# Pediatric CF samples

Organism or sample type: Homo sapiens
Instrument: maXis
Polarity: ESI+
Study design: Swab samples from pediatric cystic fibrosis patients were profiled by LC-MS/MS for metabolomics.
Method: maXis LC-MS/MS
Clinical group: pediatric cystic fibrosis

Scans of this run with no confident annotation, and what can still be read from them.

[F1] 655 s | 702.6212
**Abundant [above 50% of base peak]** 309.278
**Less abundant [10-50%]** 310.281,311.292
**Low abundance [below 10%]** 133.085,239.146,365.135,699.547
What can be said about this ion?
Ion formula probably C41H84NO7+. Confidence 0.55.
Assigned peaks: 309.278: C20H37O2+

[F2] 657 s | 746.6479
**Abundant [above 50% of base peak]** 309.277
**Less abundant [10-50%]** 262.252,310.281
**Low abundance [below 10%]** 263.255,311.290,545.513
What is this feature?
Ion formula probably C43H88NO8+. Another ion of the same compound would help confirm this. Confidence 0.60.
Assigned peaks: 262.252: C18H32N+; 309.277: C20H37O2+; 545.513: C33H69O5+

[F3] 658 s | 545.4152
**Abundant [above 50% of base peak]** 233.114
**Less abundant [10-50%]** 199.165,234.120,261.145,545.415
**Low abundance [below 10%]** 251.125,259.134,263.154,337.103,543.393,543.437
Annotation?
Ion C32H58NaO5+, likely [M+Na]+ of C32H58O5; structure open. A better scan would help confirm this. Confidence 0.79.
Assigned peaks: 233.114: C12H18NaO3+; 251.125: C12H20NaO4+; 261.145: C14H22NaO3+; 545.415: C32H58NaO5+ precursor

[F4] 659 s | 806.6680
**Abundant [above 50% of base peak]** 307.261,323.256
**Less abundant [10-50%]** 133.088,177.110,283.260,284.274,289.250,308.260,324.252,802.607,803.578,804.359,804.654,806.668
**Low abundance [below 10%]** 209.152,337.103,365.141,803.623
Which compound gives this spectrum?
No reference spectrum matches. No formula scored well.

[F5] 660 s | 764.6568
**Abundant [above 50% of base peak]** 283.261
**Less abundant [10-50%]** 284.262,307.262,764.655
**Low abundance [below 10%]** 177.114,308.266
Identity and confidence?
Ion formula probably C43H90NO9+. Confidence 0.66.
Chance of each structure for C43H86O9 [M+NH4]+: CCCCCCCCCCCCCCCC(=O)OCCOCCOCCOCCOCCOCCOCCOCCCCCCCCCCCCC (0.48); something else (0.52)
Assigned peaks: 283.261: C18H35O2+; 307.262: C20H35O2+; 764.655: C43H90NO9+ precursor

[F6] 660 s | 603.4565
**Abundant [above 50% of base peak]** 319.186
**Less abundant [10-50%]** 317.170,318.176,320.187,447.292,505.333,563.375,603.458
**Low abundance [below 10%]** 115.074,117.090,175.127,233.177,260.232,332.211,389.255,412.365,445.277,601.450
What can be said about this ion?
Ion formula probably C35H64NaO6+. Confidence 0.60.
Chance of each structure for C35H64O6 [M+Na]+: Giganin, CCCCCCCCCCCCCCC(O)C(O)CCC=CCCC(O)CCCCCC(O)CC1=CC(C)OC1=O (0.10); Murisolin, CCCCCCCCCCCCC(O)C1CCC(C(O)CCCCCCCCCCC(O)CC2=CC(C)OC2=O)O1 (0.05); CCCCCCCCCCCCCCC(O)C1CC(O)C(CCCCCCCCCC(O)CC2=CC(C)OC2=O)O1 (0.04); Corossoline, CCCCCCCCCCCCC(O)C1CCC(C(O)CCCCC(O)CCCCCCCC2=CC(C)OC2=O)O1 (0.04); Longifolicin, CCCCCCCCCCCCCCC(O)C1CCC(C(O)CCC(O)CCCCCCCC2=CC(C)OC2=O)O1 (0.03); something else (0.74)
Assigned peaks: 115.074: C6H11O2+; 117.090: C6H13O2+; 317.170: C17H26NaO4+; 319.186: C17H28NaO4+; 603.458: C35H64NaO6+ precursor

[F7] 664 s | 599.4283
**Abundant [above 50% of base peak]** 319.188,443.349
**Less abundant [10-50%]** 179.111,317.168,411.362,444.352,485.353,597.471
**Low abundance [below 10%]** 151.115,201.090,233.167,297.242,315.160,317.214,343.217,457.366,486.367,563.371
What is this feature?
Ion formula probably C37H59O6+. A better scan would help confirm this.

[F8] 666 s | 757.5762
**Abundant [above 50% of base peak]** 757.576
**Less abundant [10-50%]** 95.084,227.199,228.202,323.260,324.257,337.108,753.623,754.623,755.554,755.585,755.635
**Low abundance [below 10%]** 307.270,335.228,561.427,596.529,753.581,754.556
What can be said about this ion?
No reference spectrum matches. No formula scored well. Fragments with one fitting formula: 95.084 C7H11+.

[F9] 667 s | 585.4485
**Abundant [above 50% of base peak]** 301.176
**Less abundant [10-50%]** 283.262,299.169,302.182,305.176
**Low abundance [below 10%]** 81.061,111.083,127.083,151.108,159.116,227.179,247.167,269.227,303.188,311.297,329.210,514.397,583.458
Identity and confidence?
Ion formula probably C37H61O5+. A better scan would help confirm this. Some main peaks are unassigned, so the spectrum may be mixed.

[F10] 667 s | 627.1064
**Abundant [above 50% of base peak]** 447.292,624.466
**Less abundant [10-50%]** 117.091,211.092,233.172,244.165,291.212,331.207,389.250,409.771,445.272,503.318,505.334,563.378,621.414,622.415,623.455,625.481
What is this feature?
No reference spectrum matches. No formula scored well. Fragments with one fitting formula: 117.091 C6H13O2+.

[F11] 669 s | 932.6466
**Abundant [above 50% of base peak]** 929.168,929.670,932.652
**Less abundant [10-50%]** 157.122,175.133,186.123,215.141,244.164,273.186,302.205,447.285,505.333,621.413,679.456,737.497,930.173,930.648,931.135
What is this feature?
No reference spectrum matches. No formula scored well.

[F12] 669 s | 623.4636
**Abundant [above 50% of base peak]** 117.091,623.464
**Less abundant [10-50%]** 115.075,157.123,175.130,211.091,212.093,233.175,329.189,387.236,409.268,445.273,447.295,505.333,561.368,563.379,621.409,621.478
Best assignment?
Ion formula probably C38H64NaO5+. Another ion of the same compound would help confirm this. Some main peaks are unassigned, so the spectrum may be mixed.

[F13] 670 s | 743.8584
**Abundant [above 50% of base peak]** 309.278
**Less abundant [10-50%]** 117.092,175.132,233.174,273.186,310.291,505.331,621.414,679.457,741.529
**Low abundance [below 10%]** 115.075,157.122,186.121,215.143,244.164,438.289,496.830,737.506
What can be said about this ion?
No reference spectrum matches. No formula scored well. Fragments with one fitting formula: 157.122 C9H17O2+, 115.075 C6H11O2+.

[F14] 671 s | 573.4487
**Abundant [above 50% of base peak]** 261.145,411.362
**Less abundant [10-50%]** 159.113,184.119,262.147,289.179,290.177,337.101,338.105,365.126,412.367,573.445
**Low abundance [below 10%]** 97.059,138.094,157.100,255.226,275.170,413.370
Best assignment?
Composition C36H61O5+; not identified further.

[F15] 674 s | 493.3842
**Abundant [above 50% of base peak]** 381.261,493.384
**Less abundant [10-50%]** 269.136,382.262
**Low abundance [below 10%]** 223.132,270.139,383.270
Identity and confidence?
Ion C28H54NaO5+, likely [M+Na]+ of C28H54O5; structure open. Confidence 0.84.
Chance of each structure for C28H54O5 [M+Na]+: 2-ethylhexyl 6-[6-(2-ethylhexoxy)-6-oxohexoxy]hexanoate, CCCCC(CC)COC(=O)CCCCCOCCCCCC(=O)OCC(CC)CCCC (0.21); CCCCC(CC)COC(=O)CC(OCC(CC)CCCC)C(=O)OCC(CC)CCCC (in silico) (0.03); something else (0.76)
Assigned peaks: 223.132: C13H19O3+; 269.136: C12H22NaO5+; 381.261: C20H38NaO5+; 493.384: C28H54NaO5+ precursor

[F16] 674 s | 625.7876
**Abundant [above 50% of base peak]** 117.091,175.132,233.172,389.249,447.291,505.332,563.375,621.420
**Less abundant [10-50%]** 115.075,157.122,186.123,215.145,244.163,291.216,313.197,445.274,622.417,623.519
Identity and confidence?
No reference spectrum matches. No formula scored well. Fragments with one fitting formula: 157.122 C9H17O2+, 117.091 C6H13O2+, 115.075 C6H11O2+.

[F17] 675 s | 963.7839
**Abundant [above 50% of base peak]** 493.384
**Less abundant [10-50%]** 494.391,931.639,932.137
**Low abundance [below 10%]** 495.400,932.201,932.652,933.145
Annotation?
Ion formula probably C56H108NaO10+. Another ion of the same compound would help confirm this. Confidence 0.62.
Assigned peaks: 493.384: C28H54NaO5+

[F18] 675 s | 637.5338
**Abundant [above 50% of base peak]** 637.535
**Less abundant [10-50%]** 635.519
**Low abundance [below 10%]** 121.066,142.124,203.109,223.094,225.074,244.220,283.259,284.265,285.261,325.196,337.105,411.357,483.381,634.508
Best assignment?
Ion formula probably C37H74NaO6+. Another ion of the same compound would help confirm this.

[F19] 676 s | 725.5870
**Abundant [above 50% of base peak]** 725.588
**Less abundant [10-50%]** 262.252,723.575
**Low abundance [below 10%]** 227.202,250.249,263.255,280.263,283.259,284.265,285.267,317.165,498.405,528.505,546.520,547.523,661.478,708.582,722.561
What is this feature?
Ion formula probably C41H82NaO8+. Another ion of the same compound would help confirm this.

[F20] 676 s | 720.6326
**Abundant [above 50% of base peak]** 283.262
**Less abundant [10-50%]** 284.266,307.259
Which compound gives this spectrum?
Tentatively CCCCCCCCCCCCCCCC(=O)OCCOCCOCCOCCOCCOCCOCCCCCCCCCCCCC or a related isomer (C41H82O8, [M+NH4]+). Confidence 0.63.
Chance of each structure for C41H82O8 [M+NH4]+: CCCCCCCCCCCCCCCC(=O)OCCOCCOCCOCCOCCOCCOCCCCCCCCCCCCC (0.63); something else (0.37)
Assigned peaks: 283.262: C18H35O2+

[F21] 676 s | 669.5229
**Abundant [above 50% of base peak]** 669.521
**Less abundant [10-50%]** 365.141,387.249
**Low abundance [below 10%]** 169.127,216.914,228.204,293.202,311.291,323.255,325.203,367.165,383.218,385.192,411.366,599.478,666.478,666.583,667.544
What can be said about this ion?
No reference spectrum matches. No formula scored well.

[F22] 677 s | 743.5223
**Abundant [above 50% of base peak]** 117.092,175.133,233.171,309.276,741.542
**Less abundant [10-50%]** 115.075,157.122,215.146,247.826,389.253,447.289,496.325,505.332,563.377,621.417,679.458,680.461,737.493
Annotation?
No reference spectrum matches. No formula scored well. Fragments with one fitting formula: 157.122 C9H17O2+, 115.075 C6H11O2+.

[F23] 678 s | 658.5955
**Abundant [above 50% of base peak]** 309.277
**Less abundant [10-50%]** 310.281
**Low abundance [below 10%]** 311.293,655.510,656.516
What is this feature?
Ion formula probably C39H80NO6+. Confidence 0.59.
Chance of each structure for C39H76O6 [M+NH4]+: CCCCCCCCC=CCCCCCCCC(=O)OCCOCCOCCOCCOCCCCCCCCCCCCC (in silico) (0.15); something else (0.85)
Assigned peaks: 309.277: C20H37O2+; 311.293: C20H39O2+

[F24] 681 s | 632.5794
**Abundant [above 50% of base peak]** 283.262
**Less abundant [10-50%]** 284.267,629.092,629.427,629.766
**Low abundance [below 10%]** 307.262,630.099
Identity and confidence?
Ion formula probably C37H78NO6+. Confidence 0.62.
Chance of each structure for C37H74O6 [M+NH4]+: CCCCCCCCCCCCCCCC(=O)OCCOCCOCCOCCOCCCCCCCCCCCCC (0.49); something else (0.51)
Assigned peaks: 283.262: C18H35O2+; 307.262: C20H35O2+

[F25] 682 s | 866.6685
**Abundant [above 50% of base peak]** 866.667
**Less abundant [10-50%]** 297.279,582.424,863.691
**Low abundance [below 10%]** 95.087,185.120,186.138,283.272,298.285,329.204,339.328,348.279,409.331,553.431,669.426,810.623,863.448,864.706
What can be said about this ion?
Ion formula probably C48H93NNaO10+. Another ion of the same compound would help confirm this.
